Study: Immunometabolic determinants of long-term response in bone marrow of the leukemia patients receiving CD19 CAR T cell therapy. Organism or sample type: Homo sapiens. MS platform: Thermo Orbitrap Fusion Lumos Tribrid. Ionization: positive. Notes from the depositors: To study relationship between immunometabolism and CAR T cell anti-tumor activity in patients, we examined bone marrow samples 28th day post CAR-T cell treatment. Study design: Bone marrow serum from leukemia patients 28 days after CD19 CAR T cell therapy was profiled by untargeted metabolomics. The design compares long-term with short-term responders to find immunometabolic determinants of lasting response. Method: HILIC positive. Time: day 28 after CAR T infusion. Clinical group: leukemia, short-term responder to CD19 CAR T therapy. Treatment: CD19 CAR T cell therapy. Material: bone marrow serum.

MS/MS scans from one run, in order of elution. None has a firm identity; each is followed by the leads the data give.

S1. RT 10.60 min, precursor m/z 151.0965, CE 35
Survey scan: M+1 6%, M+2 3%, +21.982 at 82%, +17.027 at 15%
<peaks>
mass_to_charge 89.0594 int 8 ion C4H9O2+ (piece *CCOCCO)
mass_to_charge 45.0333 int 100 ion C2H5O+ (loss of C4H10O3)
mass_to_charge 42.0336 int 3
</peaks>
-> [M+H]+ of C6H14O4, probably Triethylene glycol, OCCOCCOCCO. Likely class: Organooxygen compounds.
Structure candidates for C6H14O4 [M+H]+, most likely first: Triethylene glycol, OCCOCCOCCO 0.77 | not listed 0.23

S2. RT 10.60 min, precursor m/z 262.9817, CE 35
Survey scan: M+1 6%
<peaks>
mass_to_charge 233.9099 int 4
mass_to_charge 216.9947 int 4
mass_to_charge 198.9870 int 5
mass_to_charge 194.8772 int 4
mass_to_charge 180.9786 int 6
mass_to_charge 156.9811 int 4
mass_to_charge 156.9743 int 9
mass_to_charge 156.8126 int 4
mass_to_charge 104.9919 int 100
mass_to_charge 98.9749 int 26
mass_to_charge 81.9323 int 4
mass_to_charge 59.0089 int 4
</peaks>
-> Reads as inorganic or metal-containing ion. This scan alone may not settle the call.

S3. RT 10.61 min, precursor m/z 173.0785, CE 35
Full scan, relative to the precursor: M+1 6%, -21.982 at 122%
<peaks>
mass_to_charge 173.0779 int 100 ion C6H14NaO4+ (precursor)
mass_to_charge 160.9196 int 21
mass_to_charge 149.0800 int 17 ion C6H13O4+ (loss of HNa)
mass_to_charge 93.0418 int 19
mass_to_charge 72.9368 int 23
mass_to_charge 67.0539 int 30 ion C5H7+ (loss of CH7NaO4)
mass_to_charge 43.0541 int 18 ion C3H7+ (loss of C3H7NaO4)
</peaks>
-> Ion formula probably C6H14NaO4+. This scan alone may not settle the call.
Structure candidates for C6H14O4 [M+Na]+, most likely first: Triethylene glycol, OCCOCCOCCO 0.11 | not listed 0.89

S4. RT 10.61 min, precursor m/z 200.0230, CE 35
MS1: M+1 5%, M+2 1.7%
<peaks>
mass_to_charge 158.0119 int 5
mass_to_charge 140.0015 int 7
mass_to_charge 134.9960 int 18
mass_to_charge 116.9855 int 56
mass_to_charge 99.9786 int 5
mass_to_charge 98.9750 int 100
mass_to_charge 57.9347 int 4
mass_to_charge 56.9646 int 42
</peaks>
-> Reads as inorganic or metal-containing ion.

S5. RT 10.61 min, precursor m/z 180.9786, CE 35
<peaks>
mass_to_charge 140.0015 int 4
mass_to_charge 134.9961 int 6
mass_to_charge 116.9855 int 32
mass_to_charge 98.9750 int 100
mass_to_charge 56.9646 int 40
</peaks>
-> Reads as inorganic or metal-containing ion. The spectrum may be mixed.

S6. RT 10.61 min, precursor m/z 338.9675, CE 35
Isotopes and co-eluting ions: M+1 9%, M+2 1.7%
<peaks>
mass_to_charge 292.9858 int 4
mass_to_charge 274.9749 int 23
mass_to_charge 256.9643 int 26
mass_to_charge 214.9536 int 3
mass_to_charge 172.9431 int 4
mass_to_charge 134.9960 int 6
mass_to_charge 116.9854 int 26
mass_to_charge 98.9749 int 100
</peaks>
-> Reads as inorganic or metal-containing ion.

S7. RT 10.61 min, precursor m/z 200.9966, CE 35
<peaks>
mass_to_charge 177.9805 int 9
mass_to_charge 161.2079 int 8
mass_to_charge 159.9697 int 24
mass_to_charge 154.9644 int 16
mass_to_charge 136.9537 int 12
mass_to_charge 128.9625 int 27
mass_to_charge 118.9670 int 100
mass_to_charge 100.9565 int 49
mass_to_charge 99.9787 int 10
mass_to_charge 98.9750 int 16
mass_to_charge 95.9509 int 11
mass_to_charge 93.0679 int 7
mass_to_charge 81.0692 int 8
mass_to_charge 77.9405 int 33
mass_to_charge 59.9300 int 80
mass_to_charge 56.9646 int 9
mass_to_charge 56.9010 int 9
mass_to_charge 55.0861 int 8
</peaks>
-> Reads as inorganic or metal-containing ion.

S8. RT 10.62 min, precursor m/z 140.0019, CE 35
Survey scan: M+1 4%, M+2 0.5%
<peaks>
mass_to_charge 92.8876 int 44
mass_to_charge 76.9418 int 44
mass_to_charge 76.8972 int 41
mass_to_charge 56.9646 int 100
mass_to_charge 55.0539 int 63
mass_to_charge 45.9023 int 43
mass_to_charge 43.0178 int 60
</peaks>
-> Reads as inorganic or metal-containing ion.

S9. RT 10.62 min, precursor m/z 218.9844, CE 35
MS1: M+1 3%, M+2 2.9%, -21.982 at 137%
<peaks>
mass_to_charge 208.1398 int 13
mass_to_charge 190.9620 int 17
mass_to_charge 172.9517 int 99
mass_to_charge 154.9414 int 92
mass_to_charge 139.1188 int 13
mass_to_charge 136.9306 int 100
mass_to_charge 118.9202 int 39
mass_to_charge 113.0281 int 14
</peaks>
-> Reads as inorganic or metal-containing ion.

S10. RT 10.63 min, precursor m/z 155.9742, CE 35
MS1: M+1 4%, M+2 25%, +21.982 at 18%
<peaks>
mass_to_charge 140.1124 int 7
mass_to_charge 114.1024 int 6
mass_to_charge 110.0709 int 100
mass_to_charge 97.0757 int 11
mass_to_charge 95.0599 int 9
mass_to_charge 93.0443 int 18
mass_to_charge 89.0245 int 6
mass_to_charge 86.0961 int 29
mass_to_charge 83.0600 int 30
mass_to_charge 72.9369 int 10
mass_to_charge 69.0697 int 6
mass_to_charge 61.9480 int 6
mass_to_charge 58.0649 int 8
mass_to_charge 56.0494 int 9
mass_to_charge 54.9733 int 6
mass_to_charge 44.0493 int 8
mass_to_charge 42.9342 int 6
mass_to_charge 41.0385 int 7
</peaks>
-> Formula: undetermined. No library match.

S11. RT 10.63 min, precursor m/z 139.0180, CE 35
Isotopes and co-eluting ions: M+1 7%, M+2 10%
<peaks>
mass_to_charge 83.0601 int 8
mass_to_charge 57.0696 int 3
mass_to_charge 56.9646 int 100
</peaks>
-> Likely calcium adduct ion: CaC4H7N2O+. This scan alone may not settle the call.

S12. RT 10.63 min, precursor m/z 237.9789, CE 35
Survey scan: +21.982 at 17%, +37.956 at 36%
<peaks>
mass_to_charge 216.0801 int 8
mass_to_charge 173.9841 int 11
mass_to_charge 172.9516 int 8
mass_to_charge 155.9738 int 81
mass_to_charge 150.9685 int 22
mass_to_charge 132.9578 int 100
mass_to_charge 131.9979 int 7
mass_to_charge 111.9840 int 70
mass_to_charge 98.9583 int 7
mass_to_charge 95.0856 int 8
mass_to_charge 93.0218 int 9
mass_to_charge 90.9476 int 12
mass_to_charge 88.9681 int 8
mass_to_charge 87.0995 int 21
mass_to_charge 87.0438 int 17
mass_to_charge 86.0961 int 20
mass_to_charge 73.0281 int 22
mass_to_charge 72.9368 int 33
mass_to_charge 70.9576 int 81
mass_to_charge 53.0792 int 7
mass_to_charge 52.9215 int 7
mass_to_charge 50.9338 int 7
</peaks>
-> Reads as inorganic or metal-containing ion.

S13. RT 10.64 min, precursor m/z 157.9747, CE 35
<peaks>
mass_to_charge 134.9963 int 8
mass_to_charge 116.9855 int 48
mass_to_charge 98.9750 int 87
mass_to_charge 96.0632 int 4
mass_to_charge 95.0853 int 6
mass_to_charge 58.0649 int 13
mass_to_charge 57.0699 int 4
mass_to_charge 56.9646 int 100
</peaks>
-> Reads as inorganic or metal-containing ion. The spectrum may be mixed.

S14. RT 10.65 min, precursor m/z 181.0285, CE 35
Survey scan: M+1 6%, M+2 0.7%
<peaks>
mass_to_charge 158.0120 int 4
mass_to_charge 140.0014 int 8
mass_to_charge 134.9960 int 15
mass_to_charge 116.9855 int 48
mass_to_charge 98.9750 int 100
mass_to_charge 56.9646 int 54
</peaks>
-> Reads as inorganic or metal-containing ion.

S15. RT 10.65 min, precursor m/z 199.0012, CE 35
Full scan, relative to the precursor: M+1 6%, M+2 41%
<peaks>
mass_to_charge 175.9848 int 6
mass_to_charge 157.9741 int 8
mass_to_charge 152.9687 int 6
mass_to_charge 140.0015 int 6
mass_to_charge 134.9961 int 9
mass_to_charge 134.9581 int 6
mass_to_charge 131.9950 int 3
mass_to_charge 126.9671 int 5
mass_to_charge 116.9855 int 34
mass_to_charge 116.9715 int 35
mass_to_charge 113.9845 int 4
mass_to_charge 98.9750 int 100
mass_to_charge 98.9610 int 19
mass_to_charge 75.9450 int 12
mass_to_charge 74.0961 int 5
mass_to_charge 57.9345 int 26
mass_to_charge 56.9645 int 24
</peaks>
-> Reads as inorganic or metal-containing ion.

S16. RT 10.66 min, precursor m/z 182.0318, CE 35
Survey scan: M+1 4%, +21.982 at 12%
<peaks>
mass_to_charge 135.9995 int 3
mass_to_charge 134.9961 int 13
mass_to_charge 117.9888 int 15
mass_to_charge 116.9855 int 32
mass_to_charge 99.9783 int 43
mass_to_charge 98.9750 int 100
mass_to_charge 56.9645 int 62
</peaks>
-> Reads as inorganic or metal-containing ion.

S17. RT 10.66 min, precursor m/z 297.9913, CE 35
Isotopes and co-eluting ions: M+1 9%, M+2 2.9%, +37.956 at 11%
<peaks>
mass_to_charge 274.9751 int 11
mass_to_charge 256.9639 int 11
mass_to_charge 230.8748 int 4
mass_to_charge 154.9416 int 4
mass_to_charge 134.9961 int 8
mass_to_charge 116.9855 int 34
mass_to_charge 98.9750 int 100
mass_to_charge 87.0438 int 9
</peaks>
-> Reads as inorganic or metal-containing ion.

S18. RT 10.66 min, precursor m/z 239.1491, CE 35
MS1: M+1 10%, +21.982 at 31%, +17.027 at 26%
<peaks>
mass_to_charge 133.0855 int 7 ion C6H13O3+ (loss of C4H10O3)
mass_to_charge 98.9751 int 5
mass_to_charge 89.0594 int 40 ion C4H9O2+ (loss of C6H14O4)
mass_to_charge 45.0333 int 100 ion C2H5O+ (loss of C8H18O5)
</peaks>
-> [M+H]+ of C10H22O6; probably pentaethylene glycol, OCCOCCOCCOCCOCCO or a near isomer. Likely class: Organooxygen compounds.
Structure candidates for C10H22O6 [M+H]+, most likely first: pentaethylene glycol, OCCOCCOCCOCCOCCO 0.49 | not listed 0.51

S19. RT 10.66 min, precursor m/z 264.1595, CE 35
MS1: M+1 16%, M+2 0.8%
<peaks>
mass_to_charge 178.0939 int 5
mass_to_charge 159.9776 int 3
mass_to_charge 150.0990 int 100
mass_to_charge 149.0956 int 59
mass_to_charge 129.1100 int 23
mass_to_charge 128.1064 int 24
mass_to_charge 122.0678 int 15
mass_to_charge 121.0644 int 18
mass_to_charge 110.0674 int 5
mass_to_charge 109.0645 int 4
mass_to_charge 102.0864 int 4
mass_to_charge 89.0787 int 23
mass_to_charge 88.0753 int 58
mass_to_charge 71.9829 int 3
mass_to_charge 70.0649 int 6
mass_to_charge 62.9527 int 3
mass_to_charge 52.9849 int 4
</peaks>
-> C15H22NO3+; most likely C15H21NO3 as [M+H]+. No structure assigned. Some main peaks are unassigned, so the spectrum may be mixed.

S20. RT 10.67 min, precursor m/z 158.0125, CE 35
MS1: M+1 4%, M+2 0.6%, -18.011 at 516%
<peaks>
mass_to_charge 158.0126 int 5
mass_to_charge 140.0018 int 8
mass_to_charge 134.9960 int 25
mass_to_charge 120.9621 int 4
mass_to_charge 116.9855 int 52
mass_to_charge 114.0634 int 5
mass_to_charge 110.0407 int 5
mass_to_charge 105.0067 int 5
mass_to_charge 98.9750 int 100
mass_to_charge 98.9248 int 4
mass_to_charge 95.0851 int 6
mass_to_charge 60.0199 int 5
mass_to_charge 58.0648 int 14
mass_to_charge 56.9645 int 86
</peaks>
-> Reads as inorganic or metal-containing ion.

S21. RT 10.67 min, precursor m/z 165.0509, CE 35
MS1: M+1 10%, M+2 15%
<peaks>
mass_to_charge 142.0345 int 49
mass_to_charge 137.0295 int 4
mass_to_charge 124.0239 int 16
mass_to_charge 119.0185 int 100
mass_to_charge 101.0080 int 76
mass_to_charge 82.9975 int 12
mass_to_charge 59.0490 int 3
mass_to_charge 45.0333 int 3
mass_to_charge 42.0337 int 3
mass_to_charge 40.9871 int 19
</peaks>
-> Likely magnesium adduct ion: MgC6H9N2O2+.

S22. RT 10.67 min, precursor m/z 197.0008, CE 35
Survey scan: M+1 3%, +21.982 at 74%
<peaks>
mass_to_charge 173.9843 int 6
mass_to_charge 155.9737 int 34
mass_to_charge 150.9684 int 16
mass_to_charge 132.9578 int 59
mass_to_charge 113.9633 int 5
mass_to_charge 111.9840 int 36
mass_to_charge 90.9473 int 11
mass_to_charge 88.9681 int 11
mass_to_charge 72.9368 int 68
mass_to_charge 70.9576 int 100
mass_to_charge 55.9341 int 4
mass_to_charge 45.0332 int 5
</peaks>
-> Reads as inorganic or metal-containing ion.
